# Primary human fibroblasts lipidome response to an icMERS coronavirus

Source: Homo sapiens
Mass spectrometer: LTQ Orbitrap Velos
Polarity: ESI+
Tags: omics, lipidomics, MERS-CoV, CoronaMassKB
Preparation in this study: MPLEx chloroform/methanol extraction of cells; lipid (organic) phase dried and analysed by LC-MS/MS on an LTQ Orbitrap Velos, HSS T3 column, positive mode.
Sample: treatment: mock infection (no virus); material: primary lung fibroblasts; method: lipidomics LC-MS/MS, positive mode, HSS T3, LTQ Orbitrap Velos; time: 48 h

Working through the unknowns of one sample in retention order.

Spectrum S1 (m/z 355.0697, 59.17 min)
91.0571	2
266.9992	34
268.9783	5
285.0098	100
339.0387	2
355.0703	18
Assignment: Likely siloxane background ion. Confidence 0.95.

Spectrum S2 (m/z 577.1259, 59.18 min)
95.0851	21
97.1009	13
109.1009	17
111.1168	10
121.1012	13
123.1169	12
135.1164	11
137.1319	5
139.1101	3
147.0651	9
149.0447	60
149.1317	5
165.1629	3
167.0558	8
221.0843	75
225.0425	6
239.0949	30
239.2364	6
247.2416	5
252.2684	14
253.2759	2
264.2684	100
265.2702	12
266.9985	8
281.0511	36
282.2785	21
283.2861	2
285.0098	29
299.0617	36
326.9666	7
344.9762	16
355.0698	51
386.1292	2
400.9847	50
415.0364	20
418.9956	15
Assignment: By mass alone: 137.1319 C10H17+, 135.1164 C10H15+, 123.1169 C9H15+, 121.1012 C9H13+, 111.1168 C8H15+, 109.1009 C8H13+, 97.1009 C7H13+, 95.0851 C7H11+. Formula: undetermined. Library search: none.

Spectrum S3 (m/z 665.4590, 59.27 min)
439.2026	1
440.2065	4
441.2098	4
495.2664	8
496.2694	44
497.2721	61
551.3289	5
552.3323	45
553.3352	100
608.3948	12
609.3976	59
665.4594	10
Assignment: Best ion formula, uncertain: C42H64O4P+. The selected precursor is its M+2 isotope peak.

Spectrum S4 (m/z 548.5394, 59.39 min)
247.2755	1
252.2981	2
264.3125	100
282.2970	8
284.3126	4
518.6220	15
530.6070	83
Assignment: Composition C36H70NO2+; not identified further. This scan alone may not settle the call. Much of the strong signal is not assigned to this ion.

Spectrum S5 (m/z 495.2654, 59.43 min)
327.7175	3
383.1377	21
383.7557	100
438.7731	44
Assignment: Composition C30H40O4P+; not identified further. This scan alone may not settle the call.

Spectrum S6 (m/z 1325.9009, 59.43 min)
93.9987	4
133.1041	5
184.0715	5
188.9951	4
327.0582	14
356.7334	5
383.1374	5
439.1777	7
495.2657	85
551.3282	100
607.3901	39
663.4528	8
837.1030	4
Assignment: Composition C84H127O8P2+; not identified further. This ion alone may not settle the call. Much of the strong signal is not assigned to this ion.

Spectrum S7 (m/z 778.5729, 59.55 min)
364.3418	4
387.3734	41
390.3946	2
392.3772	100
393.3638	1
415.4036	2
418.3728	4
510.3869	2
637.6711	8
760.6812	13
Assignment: Composition C45H81NO7P+; not identified further. This scan alone may not settle the call. Much of the strong signal is not assigned to this ion.

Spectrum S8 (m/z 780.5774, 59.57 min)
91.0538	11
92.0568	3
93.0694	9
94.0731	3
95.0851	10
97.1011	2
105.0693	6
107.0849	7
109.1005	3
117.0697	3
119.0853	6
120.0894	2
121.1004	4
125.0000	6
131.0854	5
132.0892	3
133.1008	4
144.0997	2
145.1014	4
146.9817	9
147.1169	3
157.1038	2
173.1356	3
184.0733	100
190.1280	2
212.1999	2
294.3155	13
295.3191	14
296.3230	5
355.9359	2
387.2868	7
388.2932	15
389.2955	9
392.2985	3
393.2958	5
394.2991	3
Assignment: By mass alone: 131.0854 C10H11+, 119.0853 C9H11+, 107.0849 C8H11+, 105.0693 C8H9+, 95.0851 C7H11+, 93.0694 C7H9+, 91.0538 C7H7+. Formula: undetermined. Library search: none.

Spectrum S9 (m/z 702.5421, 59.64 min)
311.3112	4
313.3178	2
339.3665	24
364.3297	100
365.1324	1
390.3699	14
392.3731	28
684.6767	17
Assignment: Composition C39H77NO7P+; not identified further. This scan alone may not settle the call. Much of the strong signal is not assigned to this ion.

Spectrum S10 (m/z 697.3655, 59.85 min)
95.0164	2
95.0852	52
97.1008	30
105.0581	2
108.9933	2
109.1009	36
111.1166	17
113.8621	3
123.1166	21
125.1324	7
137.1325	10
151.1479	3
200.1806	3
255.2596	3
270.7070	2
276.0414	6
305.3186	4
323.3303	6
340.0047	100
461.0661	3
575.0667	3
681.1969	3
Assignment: By mass alone: 137.1325 C10H17+, 125.1324 C9H17+, 123.1166 C9H15+, 111.1166 C8H15+, 109.1009 C8H13+, 97.1008 C7H13+, 95.0852 C7H11+. Formula: undetermined. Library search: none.

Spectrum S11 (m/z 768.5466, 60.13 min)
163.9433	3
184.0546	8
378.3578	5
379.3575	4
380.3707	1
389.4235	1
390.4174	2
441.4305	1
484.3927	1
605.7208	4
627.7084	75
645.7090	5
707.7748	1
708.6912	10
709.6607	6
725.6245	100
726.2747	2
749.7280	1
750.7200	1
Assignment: Composition C41H80NNaO8P+; not identified further. This scan alone may not settle the call. Much of the strong signal is not assigned to this ion.

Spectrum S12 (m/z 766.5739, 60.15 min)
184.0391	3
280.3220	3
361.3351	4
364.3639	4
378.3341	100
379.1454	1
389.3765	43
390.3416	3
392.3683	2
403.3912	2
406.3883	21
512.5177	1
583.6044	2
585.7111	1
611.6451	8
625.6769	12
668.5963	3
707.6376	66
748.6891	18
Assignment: Best ion formula, uncertain: C44H81NO7P+.

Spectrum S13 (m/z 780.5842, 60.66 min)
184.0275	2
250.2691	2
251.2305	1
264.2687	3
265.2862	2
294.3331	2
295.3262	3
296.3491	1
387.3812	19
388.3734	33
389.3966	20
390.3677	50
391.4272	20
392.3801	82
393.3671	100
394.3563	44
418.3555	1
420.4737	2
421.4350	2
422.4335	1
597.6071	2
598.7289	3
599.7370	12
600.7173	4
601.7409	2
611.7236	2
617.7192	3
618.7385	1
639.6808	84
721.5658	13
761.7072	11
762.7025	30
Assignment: Best ion formula, uncertain: C45H81NO7P+. The selected precursor is its M+2 isotope peak.

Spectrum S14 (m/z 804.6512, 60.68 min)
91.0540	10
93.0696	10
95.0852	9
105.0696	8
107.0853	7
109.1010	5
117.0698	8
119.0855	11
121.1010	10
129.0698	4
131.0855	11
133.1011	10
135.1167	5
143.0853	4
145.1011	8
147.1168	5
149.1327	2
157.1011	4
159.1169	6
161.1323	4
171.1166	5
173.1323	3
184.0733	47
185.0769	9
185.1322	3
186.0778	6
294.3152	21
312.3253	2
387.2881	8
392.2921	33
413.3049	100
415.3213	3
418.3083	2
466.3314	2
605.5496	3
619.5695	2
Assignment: By mass alone: 159.1169 C12H15+, 147.1168 C11H15+, 145.1011 C11H13+, 135.1167 C10H15+, 133.1011 C10H13+, 131.0855 C10H11+, 121.1010 C9H13+, 119.0855 C9H11+, 117.0698 C9H9+, 109.1010 C8H13+, 107.0853 C8H11+, 105.0696 C8H9+, 95.0852 C7H11+, 93.0696 C7H9+, 91.0540 C7H7+. Formula: undetermined. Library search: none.

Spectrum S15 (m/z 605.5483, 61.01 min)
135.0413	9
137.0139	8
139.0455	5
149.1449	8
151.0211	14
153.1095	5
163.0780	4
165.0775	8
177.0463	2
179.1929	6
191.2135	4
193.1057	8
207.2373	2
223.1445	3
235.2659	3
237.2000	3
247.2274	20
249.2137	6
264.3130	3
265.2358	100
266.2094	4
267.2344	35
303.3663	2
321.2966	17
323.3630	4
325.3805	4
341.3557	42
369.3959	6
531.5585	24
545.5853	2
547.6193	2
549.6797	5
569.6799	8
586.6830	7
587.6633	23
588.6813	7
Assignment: Composition C39H73O4+; not identified further. This scan alone may not settle the call.

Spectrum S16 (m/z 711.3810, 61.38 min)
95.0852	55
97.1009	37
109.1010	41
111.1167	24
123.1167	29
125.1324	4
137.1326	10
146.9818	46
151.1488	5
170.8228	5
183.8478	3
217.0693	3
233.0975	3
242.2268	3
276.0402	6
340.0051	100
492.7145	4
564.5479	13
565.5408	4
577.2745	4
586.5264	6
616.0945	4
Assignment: By mass alone: 137.1326 C10H17+, 123.1167 C9H15+, 111.1167 C8H15+, 109.1010 C8H13+, 97.1009 C7H13+, 95.0852 C7H11+. Formula: undetermined. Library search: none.
